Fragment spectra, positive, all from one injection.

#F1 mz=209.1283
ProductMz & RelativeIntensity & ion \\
55.055 & 41 & C4H7+ \\
70.065 & 19 & C4H8N+ \\
87.044 & 18 & C4H7O2+ \\
101.060 & 82 & C5H9O2+ \\
109.076 & 61 & C6H9N2+ \\
110.060 & 82 & C6H8NO+ (loss of C5H9NO) \\
150.055 & 19 & C8H8NO2+ (loss of C3H9N) \\
182.081 & 21 &  \\
192.065 & 19 &  \\
209.128 & 100 & precursor \\
Best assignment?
Ion formula probably C11H17N2O2+. (p = 0.84). RT = 0.4 min

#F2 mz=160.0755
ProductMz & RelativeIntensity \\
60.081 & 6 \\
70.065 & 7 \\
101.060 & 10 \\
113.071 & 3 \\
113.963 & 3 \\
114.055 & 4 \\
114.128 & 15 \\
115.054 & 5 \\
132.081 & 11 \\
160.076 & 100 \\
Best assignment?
C10H10NO+; most likely C10H9NO as [M+H]+. No structure assigned. RT = 0.4 min

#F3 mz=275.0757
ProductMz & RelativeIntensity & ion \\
84.081 & 39 & C5H10N+ \\
116.107 & 25 &  \\
140.070 & 37 & C7H10NO2+ \\
157.050 & 24 & C7H9O4+ \\
159.028 & 100 & C5H4N4NaO+ \\
163.038 & 46 &  \\
181.050 & 24 &  \\
193.049 & 21 &  \\
211.060 & 32 &  \\
229.071 & 37 &  \\
What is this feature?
[M+Na]+ of C10H12N4O4; best candidate, uncertain: Deoxyinosine, O=c1[nH]cnc2c1ncn2C1CC(O)C(CO)O1. This scan alone may not settle the call. (p = 0.54). RT = 0.5 min.
Chance of each structure for C10H12N4O4 [M+Na]+: Deoxyinosine, O=c1[nH]cnc2c1ncn2C1CC(O)C(CO)O1 (54%) | not listed (46%)

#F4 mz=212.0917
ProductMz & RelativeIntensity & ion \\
55.055 & 8 & C4H7+ \\
70.066 & 14 & C4H8N+ \\
87.044 & 22 & C4H7O2+ \\
101.060 & 19 & C5H9O2+ \\
112.039 & 22 & C5H6NO2+ \\
126.055 & 29 & C6H8NO2+ (loss of C4H6O2) \\
167.081 & 9 &  \\
189.006 & 8 &  \\
194.078 & 16 &  \\
212.091 & 100 & precursor \\
Best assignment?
C10H14NO4+; most likely C10H13NO4 as [M+H]+. No structure assigned. (p = 0.84). RT = 0.5 min

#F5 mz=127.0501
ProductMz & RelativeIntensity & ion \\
56.050 & 2 & C3H6N+ (loss of C2HNO2) \\
82.029 & 2 & C4H4NO+ (loss of CH3NO) \\
82.065 & 5 &  \\
84.044 & 11 & C4H6NO+ (loss of HNCO) \\
84.081 & 4 &  \\
84.960 & 4 &  \\
105.003 & 2 &  \\
109.040 & 8 & C5H5N2O+ (loss of H2O) \\
110.024 & 28 & C5H4NO2+ (loss of NH3) \\
127.050 & 100 & precursor \\
What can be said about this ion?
Likely Thymine, Cc1cnc(O)nc1O (C5H6N2O2, [M+H]+). (p = 0.88). RT = 0.5 min.
Chance of each structure for C5H6N2O2 [M+H]+: Thymine, Cc1cnc(O)nc1O (88%) | not listed (12%)

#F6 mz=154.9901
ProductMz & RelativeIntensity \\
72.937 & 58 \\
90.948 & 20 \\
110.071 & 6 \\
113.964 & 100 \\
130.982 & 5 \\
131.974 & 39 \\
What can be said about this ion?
Reads as inorganic or metal-containing ion. (p = 0.80). RT = 0.5 min

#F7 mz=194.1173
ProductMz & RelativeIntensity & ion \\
58.066 & 17 & C3H8N+ \\
107.049 & 2 &  \\
135.044 & 54 & C8H7O2+ (loss of C3H9N) \\
136.047 & 2 &  \\
166.072 & 9 &  \\
188.923 & 2 &  \\
194.117 & 100 & precursor \\
Best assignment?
[M]+ of C11H16NO2; best candidate, uncertain: (4-carboxyphenyl)methyl-trimethylazanium, C[N+](C)(C)Cc1ccc(C(=O)O)cc1. (p = 0.56). RT = 0.5 min.
Chance of each structure for C11H16NO2 [M]+: (4-carboxyphenyl)methyl-trimethylazanium, C[N+](C)(C)Cc1ccc(C(=O)O)cc1 (56%) | (3-carboxyphenyl)methyl-trimethylazanium, C[N+](C)(C)Cc1cccc(C(=O)O)c1 (6%) | not listed (38%)

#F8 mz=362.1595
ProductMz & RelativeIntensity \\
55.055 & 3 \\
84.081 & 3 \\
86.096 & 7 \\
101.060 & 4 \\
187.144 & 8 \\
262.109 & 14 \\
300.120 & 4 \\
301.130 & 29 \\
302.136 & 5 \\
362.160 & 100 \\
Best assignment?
Small ions: 101.060 C5H9O2+, 86.096 C5H12N+, 84.081 C5H10N+, 55.055 C4H7+. Commonly read as 86.096 (leucine or isoleucine immonium), though other structures fit. Formula: undetermined. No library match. RT = 0.5 min

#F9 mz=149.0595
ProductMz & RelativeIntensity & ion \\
79.054 & 40 & C6H7+ (loss of C3H2O2) \\
84.044 & 22 &  \\
89.940 & 18 &  \\
93.070 & 18 & C7H9+ (loss of C2O2) \\
103.054 & 100 & C8H7+ (loss of CH2O2) \\
107.049 & 46 & C7H7O+ (loss of C2H2O) \\
107.950 & 21 &  \\
121.064 & 17 & C8H9O+ (loss of CO) \\
130.966 & 27 &  \\
149.060 & 16 & precursor \\
What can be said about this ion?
C9H9O2+; most likely C9H8O2 as [M+H]+. No structure assigned. (p = 0.86). RT = 0.5 min

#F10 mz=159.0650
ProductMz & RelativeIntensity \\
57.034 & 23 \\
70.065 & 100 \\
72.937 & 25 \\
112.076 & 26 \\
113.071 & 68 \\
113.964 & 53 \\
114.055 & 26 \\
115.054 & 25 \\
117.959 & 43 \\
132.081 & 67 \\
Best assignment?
Small ions: 114.055 C5H8NO2+, 113.071 C5H9N2O+, 57.034 C3H5O+. Formula: undetermined. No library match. RT = 0.5 min

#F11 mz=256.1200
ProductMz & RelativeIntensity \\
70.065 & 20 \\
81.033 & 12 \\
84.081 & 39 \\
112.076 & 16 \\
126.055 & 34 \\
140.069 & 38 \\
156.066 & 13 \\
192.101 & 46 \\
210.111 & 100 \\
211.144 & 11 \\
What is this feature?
Small ions: 156.066 C7H10NO3+, 126.055 C6H8NO2+, 112.076 C6H10NO+, 84.081 C5H10N+, 81.033 C5H5O+, 70.065 C4H8N+. Commonly read as 84.081 (lysine or pipecolate immonium), 70.065 (proline immonium), though other structures fit. Formula: undetermined. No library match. RT = 0.5 min

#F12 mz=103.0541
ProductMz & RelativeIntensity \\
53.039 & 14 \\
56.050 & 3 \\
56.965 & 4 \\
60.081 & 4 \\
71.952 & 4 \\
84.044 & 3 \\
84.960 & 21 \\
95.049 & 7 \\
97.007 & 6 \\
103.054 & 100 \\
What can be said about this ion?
The ion is C8H7+. This scan alone may not settle the call. RT = 0.5 min

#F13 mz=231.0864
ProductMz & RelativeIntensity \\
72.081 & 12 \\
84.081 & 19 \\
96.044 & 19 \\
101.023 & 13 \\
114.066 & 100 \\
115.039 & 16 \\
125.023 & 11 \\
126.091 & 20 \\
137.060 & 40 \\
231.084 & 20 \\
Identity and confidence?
Small ions: 126.091 C7H12NO+, 125.023 C6H5O3+, 115.039 C5H7O3+, 114.066 C4H8N3O+, 101.023 C4H5O3+, 96.044 C5H6NO+, 84.081 C5H10N+, 72.081 C4H10N+. Commonly read as 84.081 (lysine or pipecolate immonium), though other structures fit. Formula: undetermined. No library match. RT = 0.5 min

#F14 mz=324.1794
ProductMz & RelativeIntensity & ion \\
55.055 & 4 & C4H7+ \\
59.058 & 3 &  \\
84.081 & 22 & C5H10N+ \\
118.112 & 4 &  \\
121.125 & 4 &  \\
280.153 & 64 & C15H22NO4+ (loss of C2H4O) \\
307.128 & 5 &  \\
324.181 & 100 & precursor \\
Which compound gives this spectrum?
Ion formula probably C17H26NO5+. (p = 0.52). RT = 0.5 min

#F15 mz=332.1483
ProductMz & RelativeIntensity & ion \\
55.055 & 5 & C4H7+ \\
84.081 & 11 & C5H10N+ \\
86.096 & 4 & C5H12N+ \\
101.060 & 3 & C5H9O2+ \\
201.078 & 4 & C12H11NO2+• \\
232.096 & 26 & C13H14NO3+ \\
246.111 & 4 &  \\
271.119 & 5 & C16H17NO3+• \\
301.130 & 5 & C17H19NO4+• \\
332.149 & 100 & precursor \\
Annotation?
The ion is C18H22NO5+. This scan alone may not settle the call. (p = 0.95). RT = 0.5 min

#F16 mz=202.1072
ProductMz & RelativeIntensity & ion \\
72.045 & 11 & C3H6NO+ \\
86.096 & 29 & C5H12N+ \\
95.049 & 11 & C6H7O+ \\
98.024 & 21 & C4H4NO2+ \\
116.034 & 24 & C4H6NO3+ from *C(=O)NCCC(=O)O \\
124.075 & 27 & C7H10NO+ (loss of C2H6O3) \\
142.086 & 24 & C7H12NO2+ (loss of C2H4O2) \\
156.138 & 39 &  \\
184.096 & 31 & C9H14NO3+ (loss of H2O) \\
202.107 & 100 & precursor \\
What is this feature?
Likely pantothenic acid, CC(C)(CO)C(O)C(=O)NCCC(=O)O (C9H17NO5, [M+H-H2O]+). (p = 0.89). RT = 0.5 min.
Chance of each structure for C9H17NO5 [M+H-H2O]+: pantothenic acid, CC(C)(CO)C(O)C(=O)NCCC(=O)O (89%) | not listed (11%)

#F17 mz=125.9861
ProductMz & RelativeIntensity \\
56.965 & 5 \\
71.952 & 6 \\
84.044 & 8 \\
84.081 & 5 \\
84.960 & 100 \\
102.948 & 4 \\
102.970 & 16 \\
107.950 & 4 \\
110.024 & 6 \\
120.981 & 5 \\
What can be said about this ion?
Reads as calcium adduct ion (CaC3H4NO2+). (p = 0.65). RT = 0.5 min

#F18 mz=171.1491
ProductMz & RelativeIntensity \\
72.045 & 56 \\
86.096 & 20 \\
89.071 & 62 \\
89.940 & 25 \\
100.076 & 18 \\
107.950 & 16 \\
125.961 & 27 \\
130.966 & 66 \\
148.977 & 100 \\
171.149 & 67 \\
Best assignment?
Ion formula probably C9H19N2O+. RT = 0.5 min

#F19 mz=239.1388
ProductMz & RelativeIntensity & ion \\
55.055 & 8 & C4H7+ \\
58.065 & 13 & C3H8N+ \\
72.081 & 9 & C4H10N+ \\
101.059 & 11 & C5H9O2+ \\
101.107 & 7 & C5H13N2+ \\
109.075 & 7 & C6H9N2+ \\
122.060 & 7 & C7H8NO+ \\
139.087 & 10 & C7H11N2O+ \\
178.086 & 8 & C10H12NO2+ (loss of C2H7NO) \\
239.138 & 100 & precursor \\
Annotation?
C12H19N2O3+; most likely C12H18N2O3 as [M+H]+. No structure assigned. (p = 0.70). RT = 0.6 min

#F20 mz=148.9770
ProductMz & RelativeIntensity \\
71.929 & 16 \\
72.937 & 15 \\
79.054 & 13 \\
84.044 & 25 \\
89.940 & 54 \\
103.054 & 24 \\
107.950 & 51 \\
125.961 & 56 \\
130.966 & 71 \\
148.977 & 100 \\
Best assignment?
Reads as iron adduct ion (FeC2H7NO3+). (p = 0.97). RT = 0.6 min

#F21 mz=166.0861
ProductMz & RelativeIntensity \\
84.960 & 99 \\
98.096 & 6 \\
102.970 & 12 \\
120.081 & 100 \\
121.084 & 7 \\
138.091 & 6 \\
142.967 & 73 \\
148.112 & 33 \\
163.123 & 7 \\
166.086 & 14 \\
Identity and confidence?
Likely Phenylalanine, NC(Cc1ccccc1)C(=O)O (C9H11NO2, [M+H]+). Some main peaks are unassigned, so the spectrum may be mixed. RT = 0.6 min

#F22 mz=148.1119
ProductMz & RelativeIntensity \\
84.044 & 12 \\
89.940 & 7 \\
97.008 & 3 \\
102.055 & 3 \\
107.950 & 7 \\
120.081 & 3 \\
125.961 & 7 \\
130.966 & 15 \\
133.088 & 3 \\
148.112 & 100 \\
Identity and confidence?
Ion formula probably C10H14N+. This ion alone may not settle the call. RT = 0.6 min

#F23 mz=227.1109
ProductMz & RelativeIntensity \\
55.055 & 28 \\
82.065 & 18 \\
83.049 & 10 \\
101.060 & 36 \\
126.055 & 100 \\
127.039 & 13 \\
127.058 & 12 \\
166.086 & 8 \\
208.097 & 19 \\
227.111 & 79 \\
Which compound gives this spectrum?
C11H16NO4+; most likely C11H15NO4 as [M+H]+. No structure assigned. What was isolated is the M+1 isotope of that ion. (p = 0.80). RT = 0.7 min

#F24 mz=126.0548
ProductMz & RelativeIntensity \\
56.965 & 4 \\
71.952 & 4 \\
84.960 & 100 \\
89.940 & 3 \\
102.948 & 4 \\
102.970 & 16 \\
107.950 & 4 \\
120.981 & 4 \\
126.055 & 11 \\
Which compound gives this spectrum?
The ion is C6H8NO2+. This scan alone may not settle the call. Some main peaks are unassigned, so the spectrum may be mixed. RT = 0.7 min

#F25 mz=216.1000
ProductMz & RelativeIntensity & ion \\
70.065 & 3 &  \\
96.044 & 25 & C5H6NO+ \\
121.065 & 100 & C8H9O+ (loss of C5H5NO) \\
157.026 & 10 &  \\
198.113 & 5 &  \\
216.102 & 20 & precursor \\
Annotation?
C13H14NO2+; most likely C13H13NO2 as [M+H]+. No structure assigned. (p = 0.86). RT = 0.7 min

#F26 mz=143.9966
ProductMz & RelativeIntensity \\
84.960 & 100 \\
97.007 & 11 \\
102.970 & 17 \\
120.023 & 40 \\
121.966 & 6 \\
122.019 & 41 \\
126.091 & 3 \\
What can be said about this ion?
Reads as inorganic or metal-containing ion. This scan alone may not settle the call. (p = 0.78). RT = 0.7 min

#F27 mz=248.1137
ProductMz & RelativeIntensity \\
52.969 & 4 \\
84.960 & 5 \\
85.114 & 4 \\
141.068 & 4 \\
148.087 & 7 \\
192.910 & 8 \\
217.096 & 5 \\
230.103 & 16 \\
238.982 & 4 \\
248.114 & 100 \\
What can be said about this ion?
Ion formula probably C11H14N5O2+. This scan alone may not settle the call. RT = 0.7 min

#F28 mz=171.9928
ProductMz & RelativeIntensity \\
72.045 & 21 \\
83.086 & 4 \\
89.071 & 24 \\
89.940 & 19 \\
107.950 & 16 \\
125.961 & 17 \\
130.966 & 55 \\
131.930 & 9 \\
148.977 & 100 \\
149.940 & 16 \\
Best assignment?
Reads as inorganic or metal-containing ion. (p = 0.80). RT = 0.8 min

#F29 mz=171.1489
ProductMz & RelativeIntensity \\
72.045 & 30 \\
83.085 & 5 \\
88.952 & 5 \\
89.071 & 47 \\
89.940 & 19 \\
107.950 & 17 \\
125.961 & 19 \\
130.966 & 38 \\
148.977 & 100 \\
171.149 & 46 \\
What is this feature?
Ion formula probably C9H19N2O+. Some main peaks are unassigned, so the spectrum may be mixed. RT = 0.9 min

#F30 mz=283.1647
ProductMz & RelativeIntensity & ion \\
55.055 & 4 & C4H7+ \\
83.060 & 15 & C4H7N2+ \\
101.060 & 6 & C5H9O2+ \\
183.113 & 20 & C9H15N2O2+ \\
228.201 & 1 &  \\
283.164 & 100 & precursor \\
What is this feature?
Ion formula probably C14H23N2O4+. (p = 0.62). RT = 1.0 min.
Chance of each structure for C14H23N2O4 [M]+: Cc1n(CCCCC(=O)O)cc[n+]1CCCCC(=O)O (in silico) (16%) | not listed (84%)

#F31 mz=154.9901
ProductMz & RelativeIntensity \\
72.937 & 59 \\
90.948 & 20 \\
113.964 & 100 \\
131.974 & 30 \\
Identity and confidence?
Reads as inorganic or metal-containing ion. (p = 0.80). RT = 1.0 min

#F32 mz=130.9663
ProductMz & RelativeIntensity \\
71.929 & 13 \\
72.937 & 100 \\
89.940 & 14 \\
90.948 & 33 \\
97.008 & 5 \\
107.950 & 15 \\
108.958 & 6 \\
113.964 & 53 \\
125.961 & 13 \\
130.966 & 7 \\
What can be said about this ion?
Reads as inorganic or metal-containing ion. (p = 0.80). RT = 1.0 min

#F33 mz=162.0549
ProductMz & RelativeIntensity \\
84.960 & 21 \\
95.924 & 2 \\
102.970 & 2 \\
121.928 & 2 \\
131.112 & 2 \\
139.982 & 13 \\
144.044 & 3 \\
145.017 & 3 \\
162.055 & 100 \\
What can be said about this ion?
The ion is C9H8NO2+. RT = 1.1 min

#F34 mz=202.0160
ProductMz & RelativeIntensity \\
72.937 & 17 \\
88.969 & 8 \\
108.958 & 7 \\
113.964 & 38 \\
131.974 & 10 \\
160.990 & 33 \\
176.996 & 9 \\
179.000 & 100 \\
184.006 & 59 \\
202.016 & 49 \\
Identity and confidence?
Reads as iron adduct ion (FeC6H12NO3+). (p = 0.88). RT = 1.1 min

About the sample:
Source: Rattus norvegicus
Mass spectrometer: Q Exactive
Sample: setting: site MI; material: cecum; extract: 50% MeOH; method: C18 reverse phase, positive mode, Q Exactive
Study: CMI - SEED - Cecum Metabolomics
